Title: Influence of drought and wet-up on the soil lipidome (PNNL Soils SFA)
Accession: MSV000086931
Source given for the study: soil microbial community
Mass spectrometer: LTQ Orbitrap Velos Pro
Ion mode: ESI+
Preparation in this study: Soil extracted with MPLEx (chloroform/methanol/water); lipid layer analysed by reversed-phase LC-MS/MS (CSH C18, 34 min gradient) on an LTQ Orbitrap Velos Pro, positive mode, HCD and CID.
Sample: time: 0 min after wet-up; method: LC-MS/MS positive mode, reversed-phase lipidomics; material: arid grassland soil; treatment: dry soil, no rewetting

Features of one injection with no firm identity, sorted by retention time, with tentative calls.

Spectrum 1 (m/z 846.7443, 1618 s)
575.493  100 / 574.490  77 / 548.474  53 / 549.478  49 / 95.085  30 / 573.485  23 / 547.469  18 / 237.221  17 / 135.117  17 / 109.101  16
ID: Ion formula C53H98NO6+; adduct and structure open. What was isolated is the M+2 isotope of that ion.

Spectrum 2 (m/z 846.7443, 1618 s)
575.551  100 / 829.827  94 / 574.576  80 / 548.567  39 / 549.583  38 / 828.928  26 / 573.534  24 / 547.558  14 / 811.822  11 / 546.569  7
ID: Best ion formula, uncertain: C53H98NO6+. What was isolated is the M+2 isotope of that ion.

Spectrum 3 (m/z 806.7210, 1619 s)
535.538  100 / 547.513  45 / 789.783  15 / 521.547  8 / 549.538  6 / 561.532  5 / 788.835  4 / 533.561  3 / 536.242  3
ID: Ion formula C50H96NO6+; adduct and structure open. This scan alone may not settle the call. Some main peaks are unassigned, so the spectrum may be mixed.
